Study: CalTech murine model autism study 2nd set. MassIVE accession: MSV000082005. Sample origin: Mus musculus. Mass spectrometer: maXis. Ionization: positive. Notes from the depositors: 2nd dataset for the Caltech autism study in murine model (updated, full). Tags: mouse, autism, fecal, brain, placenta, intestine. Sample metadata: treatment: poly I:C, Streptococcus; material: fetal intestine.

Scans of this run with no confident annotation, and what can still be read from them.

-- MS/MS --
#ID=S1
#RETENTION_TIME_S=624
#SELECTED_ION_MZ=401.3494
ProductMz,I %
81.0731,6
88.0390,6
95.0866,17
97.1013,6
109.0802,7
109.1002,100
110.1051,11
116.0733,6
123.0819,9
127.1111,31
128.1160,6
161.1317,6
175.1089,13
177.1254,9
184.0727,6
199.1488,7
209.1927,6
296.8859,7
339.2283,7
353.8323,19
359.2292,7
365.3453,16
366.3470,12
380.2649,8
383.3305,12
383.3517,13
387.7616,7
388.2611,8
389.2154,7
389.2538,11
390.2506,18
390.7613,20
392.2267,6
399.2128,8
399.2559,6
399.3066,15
Low-mass fragments fit 161.1317 C12H17+, 97.1013 C7H13+, 88.0390 C3H6NO2+.

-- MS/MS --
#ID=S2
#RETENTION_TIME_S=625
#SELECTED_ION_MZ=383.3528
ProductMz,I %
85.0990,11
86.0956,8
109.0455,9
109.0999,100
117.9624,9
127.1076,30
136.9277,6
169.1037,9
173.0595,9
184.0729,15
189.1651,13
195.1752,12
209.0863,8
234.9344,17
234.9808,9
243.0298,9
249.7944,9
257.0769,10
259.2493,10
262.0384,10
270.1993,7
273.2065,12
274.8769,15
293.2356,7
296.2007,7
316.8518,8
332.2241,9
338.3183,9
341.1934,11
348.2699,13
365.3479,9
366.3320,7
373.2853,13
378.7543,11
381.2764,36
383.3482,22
Best ion formula, uncertain: C24H47O3+. This scan alone may not settle the call.

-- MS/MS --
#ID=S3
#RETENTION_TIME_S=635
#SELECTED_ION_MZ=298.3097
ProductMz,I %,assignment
83.0824,4,
256.2643,100,C16H34NO+ (C3H6 lost)
257.2662,16,
258.2846,3,
298.3083,25,C19H40NO+ (precursor)
Likely formula C19H39NO ([M+H]+, ion C19H40NO+). Class: Fatty Acyls. This scan alone may not settle the call. (p = 0.92).
Chance of each structure for C19H39NO [M+H]+: Palmitoylisopropylamide, CCCCCCCCCCCCCCCC(=O)NC(C)C 30%; Hexadecanoic acid propylamide, CCCCCCCCCCCCCCCC(=O)NCCC 3%; something else 67%

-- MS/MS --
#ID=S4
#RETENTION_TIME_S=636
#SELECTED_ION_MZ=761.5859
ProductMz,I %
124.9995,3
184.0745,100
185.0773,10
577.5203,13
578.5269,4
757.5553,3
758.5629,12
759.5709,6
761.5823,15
Best ion formula, uncertain: C42H83NO8P+. What was isolated is the M+1 isotope of that ion.

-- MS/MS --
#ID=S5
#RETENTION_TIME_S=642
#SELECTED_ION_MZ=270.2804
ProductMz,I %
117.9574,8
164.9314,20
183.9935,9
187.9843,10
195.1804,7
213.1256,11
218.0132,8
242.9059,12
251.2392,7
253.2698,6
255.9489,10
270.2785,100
Best ion formula, uncertain: C17H36NO+. This scan alone may not settle the call.

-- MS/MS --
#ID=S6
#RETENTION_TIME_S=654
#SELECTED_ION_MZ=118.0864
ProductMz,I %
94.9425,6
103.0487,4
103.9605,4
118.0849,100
Composition C5H12NO2+; not identified further.

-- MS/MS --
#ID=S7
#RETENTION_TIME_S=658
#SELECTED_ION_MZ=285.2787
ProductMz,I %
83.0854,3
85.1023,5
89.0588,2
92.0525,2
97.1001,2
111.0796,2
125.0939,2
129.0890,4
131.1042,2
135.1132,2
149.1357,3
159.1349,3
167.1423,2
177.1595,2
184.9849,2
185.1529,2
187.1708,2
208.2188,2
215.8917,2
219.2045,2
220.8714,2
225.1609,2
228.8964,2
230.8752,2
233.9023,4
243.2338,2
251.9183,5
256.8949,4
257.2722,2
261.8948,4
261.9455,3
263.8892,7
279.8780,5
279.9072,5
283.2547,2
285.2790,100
Best ion formula, uncertain: C18H37O2+.

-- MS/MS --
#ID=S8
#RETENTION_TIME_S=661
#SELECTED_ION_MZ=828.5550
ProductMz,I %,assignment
124.9999,4,
146.9817,5,C2H5NaO4P+
184.0736,100,
185.0755,4,
645.4859,5,
646.4900,4,
769.4769,4,C43H71NaO8P+ (C3H9N lost)
828.5502,17,C46H80NNaO8P+ (precursor)
Best ion formula, uncertain: C46H80NNaO8P+. (p = 0.89)

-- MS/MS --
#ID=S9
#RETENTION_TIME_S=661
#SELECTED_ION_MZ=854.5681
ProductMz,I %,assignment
86.0889,3,
146.9819,24,C2H5NaO4P+
155.0106,3,
163.0036,3,
163.1120,3,C11H15O+
171.1239,7,
184.0730,12,
187.0141,4,
264.2660,3,C16H35NNa+
283.0201,4,
289.0015,4,
513.2513,5,
575.4834,5,C40H63O2+
578.5300,4,C40H68NO+
649.5203,12,C43H69O4+
652.5303,6,
653.5568,4,
671.4979,33,
672.5099,16,
673.4669,6,
673.5100,6,
673.7808,3,
674.5060,4,
675.5245,5,
795.4953,35,C45H73NaO8P+ (C3H9N lost)
796.4900,18,C44H72NNaO8P+ (C4H10 lost)
797.4764,5,
797.5215,9,
807.9880,7,
809.0056,5,
851.5207,11,
851.5878,6,
851.7070,5,
852.5560,6,
852.7126,5,
854.5685,100,C48H82NNaO8P+ (precursor)
Likely the lipid PC 40:7 (C48H82NO8P, [M+Na]+). (p = 0.74)

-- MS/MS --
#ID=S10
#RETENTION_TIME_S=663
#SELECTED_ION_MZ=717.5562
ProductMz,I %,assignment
184.0742,100,C5H15NO4P+
185.0779,7,
717.5552,17,C39H78N2O7P+ (precursor)
Best ion formula, uncertain: C39H78N2O7P+.

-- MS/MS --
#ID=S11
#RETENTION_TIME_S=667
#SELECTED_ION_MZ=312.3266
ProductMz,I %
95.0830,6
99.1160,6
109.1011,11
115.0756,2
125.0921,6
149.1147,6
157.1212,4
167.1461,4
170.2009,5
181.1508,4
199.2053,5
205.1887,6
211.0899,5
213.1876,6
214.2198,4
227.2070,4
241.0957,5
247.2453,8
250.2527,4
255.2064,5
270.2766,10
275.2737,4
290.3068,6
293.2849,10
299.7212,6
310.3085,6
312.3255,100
Best ion formula, uncertain: C20H42NO+.

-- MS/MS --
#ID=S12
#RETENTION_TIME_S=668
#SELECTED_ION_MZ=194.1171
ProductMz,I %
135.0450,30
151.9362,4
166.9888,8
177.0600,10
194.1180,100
Best ion formula, uncertain: C11H16NO2+. This scan alone may not settle the call.

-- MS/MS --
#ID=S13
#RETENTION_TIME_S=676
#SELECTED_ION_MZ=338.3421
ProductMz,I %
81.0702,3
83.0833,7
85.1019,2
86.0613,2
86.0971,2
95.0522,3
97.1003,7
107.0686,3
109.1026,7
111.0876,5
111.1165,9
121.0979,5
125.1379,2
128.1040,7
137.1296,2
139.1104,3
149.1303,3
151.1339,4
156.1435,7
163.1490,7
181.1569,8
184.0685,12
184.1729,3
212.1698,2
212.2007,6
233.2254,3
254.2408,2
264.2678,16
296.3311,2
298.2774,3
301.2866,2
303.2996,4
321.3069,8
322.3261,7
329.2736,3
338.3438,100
Losses from the precursor: C2H2O to 296.3311. Low-mass fragments fit 111.1165 C8H15+, 86.0971 C5H12N+, 85.1019 C6H13+, 81.0702 C6H9+.

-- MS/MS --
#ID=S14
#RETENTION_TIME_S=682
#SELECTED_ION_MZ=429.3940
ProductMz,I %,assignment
81.0736,5,
109.0652,4,C7H9O+
109.1007,100,C8H13+
110.1039,12,
111.0825,4,
111.1101,4,
127.1119,32,C8H15O+
176.9882,4,
184.0701,6,
189.0087,6,
199.0000,5,
231.0597,4,
267.2744,8,
285.2851,3,
317.7873,4,
331.2120,6,
332.3517,5,
349.2342,6,
360.2721,4,
386.7686,4,
393.3683,26,
394.3749,8,
411.3914,15,
427.2517,3,
427.3012,10,
Best ion formula, uncertain: C26H53O4+. This scan alone may not settle the call. (p = 0.88)

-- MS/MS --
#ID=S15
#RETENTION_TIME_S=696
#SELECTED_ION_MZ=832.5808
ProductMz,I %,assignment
86.0972,5,C5H12N+
146.9821,13,
184.0741,100,C5H15NO4P+
185.0706,4,
203.1275,4,C10H19O4+
268.0110,3,
341.3192,3,
489.2520,3,
575.5046,5,C37H67O4+
625.5358,4,C45H69O+
647.5026,11,
649.5152,11,C36H74O7P+
650.5128,5,
651.5369,6,
652.5416,3,
771.4979,4,
772.4635,3,
772.5019,5,
773.5177,6,
774.5106,5,
830.5677,40,
832.5789,48,C48H83NO8P+ (precursor)
Likely formula C48H82NO8P ([M+H]+, ion C48H83NO8P+). This scan alone may not settle the call. (p = 0.75)
